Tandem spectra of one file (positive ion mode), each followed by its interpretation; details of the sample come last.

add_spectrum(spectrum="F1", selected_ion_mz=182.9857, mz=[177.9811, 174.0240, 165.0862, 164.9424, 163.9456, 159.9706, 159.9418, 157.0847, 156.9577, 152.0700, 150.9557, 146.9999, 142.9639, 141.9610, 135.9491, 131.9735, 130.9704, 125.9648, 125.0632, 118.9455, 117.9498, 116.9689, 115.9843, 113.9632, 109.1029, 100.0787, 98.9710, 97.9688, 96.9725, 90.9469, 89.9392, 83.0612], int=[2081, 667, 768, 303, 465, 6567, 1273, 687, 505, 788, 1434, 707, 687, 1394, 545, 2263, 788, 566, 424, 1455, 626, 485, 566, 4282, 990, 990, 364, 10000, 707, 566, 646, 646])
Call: Likely inorganic or metal-containing ion. Retention 2.3 min.

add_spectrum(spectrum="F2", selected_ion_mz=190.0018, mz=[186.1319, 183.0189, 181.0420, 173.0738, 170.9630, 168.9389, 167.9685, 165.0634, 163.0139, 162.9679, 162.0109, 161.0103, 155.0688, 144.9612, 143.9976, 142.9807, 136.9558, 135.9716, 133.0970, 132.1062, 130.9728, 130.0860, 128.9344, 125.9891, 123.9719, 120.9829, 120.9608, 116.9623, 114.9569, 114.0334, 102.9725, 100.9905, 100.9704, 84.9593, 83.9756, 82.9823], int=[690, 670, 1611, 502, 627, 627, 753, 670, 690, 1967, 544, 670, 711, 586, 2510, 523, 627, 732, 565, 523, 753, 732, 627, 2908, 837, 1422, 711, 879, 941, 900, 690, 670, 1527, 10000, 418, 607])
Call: Likely inorganic or metal-containing ion. A better scan would help confirm this. Retention 2.2 min.

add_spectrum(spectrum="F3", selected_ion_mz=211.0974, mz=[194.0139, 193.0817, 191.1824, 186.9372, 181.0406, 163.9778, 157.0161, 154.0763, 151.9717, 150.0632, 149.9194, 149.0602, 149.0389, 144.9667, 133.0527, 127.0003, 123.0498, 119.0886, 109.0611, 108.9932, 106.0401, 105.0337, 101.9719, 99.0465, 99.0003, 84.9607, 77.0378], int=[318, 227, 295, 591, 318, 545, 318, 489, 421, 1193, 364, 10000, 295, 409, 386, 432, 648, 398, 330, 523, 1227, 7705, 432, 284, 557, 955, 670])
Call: Likely 2-(2-Hydroxyethoxy)ethyl benzoate, O=C(OCCOCCO)c1ccccc1 (C11H14O4, [M+H]+). Likely class: Benzene and substituted derivatives. A better scan would help confirm this. Retention 2.2 min.
Peak formulas, by exact mass: 149.0602 C9H9O2+ (*CCOC(=O)c1ccccc1); 105.0337 C7H5O+ benzoyl; 77.0378 C6H5+ phenyl
Possible structures for C11H14O4 [M+H]+ (probability): 2-(2-Hydroxyethoxy)ethyl benzoate, O=C(OCCOCCO)c1ccccc1 (0.77); something else (0.23)

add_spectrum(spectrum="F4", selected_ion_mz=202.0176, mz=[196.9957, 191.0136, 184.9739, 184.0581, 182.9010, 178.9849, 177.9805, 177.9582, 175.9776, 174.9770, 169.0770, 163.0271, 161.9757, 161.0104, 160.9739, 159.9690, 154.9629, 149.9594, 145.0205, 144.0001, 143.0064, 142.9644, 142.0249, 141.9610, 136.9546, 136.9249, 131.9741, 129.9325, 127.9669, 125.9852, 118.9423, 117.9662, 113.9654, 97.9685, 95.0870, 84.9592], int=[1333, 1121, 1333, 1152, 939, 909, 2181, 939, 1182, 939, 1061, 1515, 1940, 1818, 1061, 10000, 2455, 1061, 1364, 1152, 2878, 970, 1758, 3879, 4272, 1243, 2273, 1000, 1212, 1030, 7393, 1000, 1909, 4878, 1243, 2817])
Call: Likely inorganic or metal-containing ion. Retention 2.1 min.

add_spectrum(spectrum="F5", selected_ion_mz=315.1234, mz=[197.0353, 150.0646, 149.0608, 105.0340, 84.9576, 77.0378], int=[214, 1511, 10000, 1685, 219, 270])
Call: Likely Diethylene glycol dibenzoate, O=C(OCCOCCOC(=O)c1ccccc1)c1ccccc1 (C18H18O5, [M+H]+). A better scan would help confirm this. Retention 2.3 min.
Peak formulas, by exact mass: 149.0608 C9H9O2+ (*CCOC(=O)c1ccccc1); 105.0340 C7H5O+ benzoyl
Possible structures for C18H18O5 [M+H]+ (probability): Diethylene glycol dibenzoate, O=C(OCCOCCOC(=O)c1ccccc1)c1ccccc1 (0.87); something else (0.13)

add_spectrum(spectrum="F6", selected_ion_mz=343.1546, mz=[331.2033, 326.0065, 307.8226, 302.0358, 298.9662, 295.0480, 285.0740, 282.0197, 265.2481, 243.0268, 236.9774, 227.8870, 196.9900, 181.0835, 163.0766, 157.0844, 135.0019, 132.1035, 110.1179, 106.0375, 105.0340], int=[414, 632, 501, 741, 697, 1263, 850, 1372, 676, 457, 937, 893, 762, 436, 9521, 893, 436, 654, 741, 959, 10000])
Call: Likely Di(propylene glycol) dibenzoate, CC(COCC(C)OC(=O)c1ccccc1)OC(=O)c1ccccc1 or a close isomer (C20H22O5, [M+H]+). Retention 2.2 min.
Peak formulas, by exact mass: 163.0766 C10H11O2+; 105.0340 C7H5O+
Possible structures for C20H22O5 [M+H]+ (probability): Di(propylene glycol) dibenzoate, CC(COCC(C)OC(=O)c1ccccc1)OC(=O)c1ccccc1 (0.36); 2-(2-benzoyloxypropoxy)propyl benzoate, CC(COC(=O)c1ccccc1)OCC(C)OC(=O)c1ccccc1 (0.21); 3-(3-benzoyloxypropoxy)propyl benzoate, O=C(OCCCOCCCOC(=O)c1ccccc1)c1ccccc1 (0.10); 3-(2-benzoyloxypropoxy)propyl benzoate, CC(COCCCOC(=O)c1ccccc1)OC(=O)c1ccccc1 (0.03); something else (0.30)

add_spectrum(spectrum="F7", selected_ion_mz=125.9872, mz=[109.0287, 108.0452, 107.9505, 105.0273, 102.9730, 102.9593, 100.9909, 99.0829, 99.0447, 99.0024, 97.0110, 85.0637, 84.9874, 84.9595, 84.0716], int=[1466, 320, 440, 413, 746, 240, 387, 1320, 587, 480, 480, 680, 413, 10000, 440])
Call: Likely inorganic or metal-containing ion. A better scan would help confirm this. Retention 2.2 min.

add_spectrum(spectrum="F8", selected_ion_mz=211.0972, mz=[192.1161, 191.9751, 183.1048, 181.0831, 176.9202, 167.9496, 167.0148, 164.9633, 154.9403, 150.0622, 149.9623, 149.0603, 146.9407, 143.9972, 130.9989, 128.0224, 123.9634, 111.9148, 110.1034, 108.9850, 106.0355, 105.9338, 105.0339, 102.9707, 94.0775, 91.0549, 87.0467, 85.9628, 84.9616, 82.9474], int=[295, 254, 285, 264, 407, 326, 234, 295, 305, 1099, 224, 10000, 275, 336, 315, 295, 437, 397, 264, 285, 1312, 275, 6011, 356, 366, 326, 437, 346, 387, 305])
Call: Likely 2-(2-Hydroxyethoxy)ethyl benzoate, O=C(OCCOCCO)c1ccccc1 (C11H14O4, [M+H]+). Likely class: Benzene and substituted derivatives. A better scan would help confirm this. Retention 2.2 min.
Peak formulas, by exact mass: 149.0603 C9H9O2+ (*CCOC(=O)c1ccccc1); 105.0339 C7H5O+ benzoyl
Possible structures for C11H14O4 [M+H]+ (probability): 2-(2-Hydroxyethoxy)ethyl benzoate, O=C(OCCOCCO)c1ccccc1 (0.77); something else (0.23)

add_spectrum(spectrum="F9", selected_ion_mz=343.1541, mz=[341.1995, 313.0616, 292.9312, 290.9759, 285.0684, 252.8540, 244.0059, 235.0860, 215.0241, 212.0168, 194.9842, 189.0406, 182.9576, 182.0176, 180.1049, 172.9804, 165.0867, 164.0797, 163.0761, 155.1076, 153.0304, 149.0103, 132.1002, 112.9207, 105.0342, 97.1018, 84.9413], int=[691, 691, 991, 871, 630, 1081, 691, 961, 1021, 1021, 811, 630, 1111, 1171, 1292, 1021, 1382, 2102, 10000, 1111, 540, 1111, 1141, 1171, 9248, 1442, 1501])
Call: [M+H]+ of C20H22O5; a weak lead is Di(propylene glycol) dibenzoate, CC(COCC(C)OC(=O)c1ccccc1)OC(=O)c1ccccc1 or something close to it. Retention 2.2 min.
Peak formulas, by exact mass: 163.0761 C10H11O2+; 155.1076 C9H15O2+; 105.0342 C7H5O+; 97.1018 C7H13+
Possible structures for C20H22O5 [M+H]+ (probability): Di(propylene glycol) dibenzoate, CC(COCC(C)OC(=O)c1ccccc1)OC(=O)c1ccccc1 (0.43); 2-(2-benzoyloxypropoxy)propyl benzoate, CC(COC(=O)c1ccccc1)OCC(C)OC(=O)c1ccccc1 (0.13); 3-(3-benzoyloxypropoxy)propyl benzoate, O=C(OCCCOCCCOC(=O)c1ccccc1)c1ccccc1 (0.05); something else (0.39)

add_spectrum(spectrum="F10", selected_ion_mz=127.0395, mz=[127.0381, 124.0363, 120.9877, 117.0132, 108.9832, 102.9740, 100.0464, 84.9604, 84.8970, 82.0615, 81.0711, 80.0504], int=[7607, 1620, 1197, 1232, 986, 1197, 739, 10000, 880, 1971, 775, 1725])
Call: Best ion formula, uncertain: C6H7O3+. A better scan would help confirm this. Much of the strong signal is not assigned to this ion. Retention 2.2 min.

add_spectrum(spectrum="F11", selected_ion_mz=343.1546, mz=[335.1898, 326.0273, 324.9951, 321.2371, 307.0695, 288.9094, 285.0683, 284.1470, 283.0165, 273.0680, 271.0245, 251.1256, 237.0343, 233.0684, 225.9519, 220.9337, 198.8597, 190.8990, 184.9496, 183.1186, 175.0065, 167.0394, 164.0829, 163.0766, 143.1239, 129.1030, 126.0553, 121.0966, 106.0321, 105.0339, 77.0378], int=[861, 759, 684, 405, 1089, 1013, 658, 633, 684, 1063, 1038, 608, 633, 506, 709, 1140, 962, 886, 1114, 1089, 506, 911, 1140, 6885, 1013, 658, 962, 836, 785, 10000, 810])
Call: Likely Di(propylene glycol) dibenzoate, CC(COCC(C)OC(=O)c1ccccc1)OC(=O)c1ccccc1 or a close isomer (C20H22O5, [M+H]+). Retention 2.1 min.
Peak formulas, by exact mass: 163.0766 C10H11O2+; 105.0339 C7H5O+
Possible structures for C20H22O5 [M+H]+ (probability): Di(propylene glycol) dibenzoate, CC(COCC(C)OC(=O)c1ccccc1)OC(=O)c1ccccc1 (0.43); 3-(2-benzoyloxypropoxy)propyl benzoate, CC(COCCCOC(=O)c1ccccc1)OC(=O)c1ccccc1 (0.10); 2-(2-benzoyloxypropoxy)propyl benzoate, CC(COC(=O)c1ccccc1)OCC(C)OC(=O)c1ccccc1 (0.09); 3-(3-benzoyloxypropoxy)propyl benzoate, O=C(OCCCOCCCOC(=O)c1ccccc1)c1ccccc1 (0.07); something else (0.31)

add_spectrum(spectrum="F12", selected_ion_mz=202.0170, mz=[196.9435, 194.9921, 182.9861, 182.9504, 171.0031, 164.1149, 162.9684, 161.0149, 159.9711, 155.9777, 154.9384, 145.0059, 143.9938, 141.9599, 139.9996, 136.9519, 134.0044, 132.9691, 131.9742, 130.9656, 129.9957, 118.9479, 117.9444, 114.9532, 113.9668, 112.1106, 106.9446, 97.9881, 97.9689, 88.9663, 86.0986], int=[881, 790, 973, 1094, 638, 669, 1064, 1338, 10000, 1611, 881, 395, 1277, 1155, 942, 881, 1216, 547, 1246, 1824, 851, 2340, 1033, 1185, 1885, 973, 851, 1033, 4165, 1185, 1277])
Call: Likely inorganic or metal-containing ion. Retention 2.3 min.

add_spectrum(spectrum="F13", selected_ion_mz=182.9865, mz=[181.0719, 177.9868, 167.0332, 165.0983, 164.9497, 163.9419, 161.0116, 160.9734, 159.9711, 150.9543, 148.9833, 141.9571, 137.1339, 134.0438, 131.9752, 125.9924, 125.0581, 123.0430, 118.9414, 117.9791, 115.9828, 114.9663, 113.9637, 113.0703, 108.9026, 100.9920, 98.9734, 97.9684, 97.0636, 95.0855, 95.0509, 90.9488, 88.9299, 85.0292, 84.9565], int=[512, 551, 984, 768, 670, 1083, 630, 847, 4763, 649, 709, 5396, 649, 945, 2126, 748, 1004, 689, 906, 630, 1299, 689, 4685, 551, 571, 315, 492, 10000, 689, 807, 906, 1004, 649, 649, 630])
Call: Likely inorganic or metal-containing ion. Retention 2.3 min.

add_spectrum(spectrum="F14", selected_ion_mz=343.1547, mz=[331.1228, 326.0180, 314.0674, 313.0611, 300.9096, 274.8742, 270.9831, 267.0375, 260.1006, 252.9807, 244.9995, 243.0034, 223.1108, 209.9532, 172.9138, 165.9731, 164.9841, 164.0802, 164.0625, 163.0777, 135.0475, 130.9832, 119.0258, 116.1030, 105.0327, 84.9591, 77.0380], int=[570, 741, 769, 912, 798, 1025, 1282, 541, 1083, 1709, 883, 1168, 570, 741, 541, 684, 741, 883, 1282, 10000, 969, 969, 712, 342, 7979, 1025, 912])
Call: The ion is C20H23O5+. Much of the strong signal is not assigned to this ion. Retention 2.1 min.

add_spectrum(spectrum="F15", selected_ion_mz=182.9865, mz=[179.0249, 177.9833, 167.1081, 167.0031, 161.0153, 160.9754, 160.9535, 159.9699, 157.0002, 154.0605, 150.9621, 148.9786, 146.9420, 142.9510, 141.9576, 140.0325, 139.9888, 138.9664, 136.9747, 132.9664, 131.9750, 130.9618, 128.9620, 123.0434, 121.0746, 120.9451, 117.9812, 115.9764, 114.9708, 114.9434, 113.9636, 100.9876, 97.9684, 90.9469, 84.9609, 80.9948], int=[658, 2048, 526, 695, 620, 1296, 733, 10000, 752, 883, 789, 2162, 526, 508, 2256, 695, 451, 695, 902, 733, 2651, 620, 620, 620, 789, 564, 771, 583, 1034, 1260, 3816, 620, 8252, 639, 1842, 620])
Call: Likely inorganic or metal-containing ion. Retention 2.3 min.

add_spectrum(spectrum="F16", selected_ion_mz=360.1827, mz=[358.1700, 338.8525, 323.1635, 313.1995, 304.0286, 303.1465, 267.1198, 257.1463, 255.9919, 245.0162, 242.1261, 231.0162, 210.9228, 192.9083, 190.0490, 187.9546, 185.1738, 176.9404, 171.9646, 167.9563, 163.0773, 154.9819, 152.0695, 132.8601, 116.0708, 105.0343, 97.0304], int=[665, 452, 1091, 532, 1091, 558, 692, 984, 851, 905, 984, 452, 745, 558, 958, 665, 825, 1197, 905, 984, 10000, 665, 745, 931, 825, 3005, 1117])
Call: Best ion formula, uncertain: C20H26NO5+. Much of the strong signal is not assigned to this ion. Retention 2.2 min.

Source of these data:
Sample origin: Homo sapiens
MS platform: maXis
Treatment: antibiotic use: <6 months
Material: stool
Cesarean delivery: Yes
Extract: 90% ethanol
Clinical group: rotavirus vaccine responder
Data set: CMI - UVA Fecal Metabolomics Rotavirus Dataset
Tags: CMI, GNPS, Fecal, Metabolomics
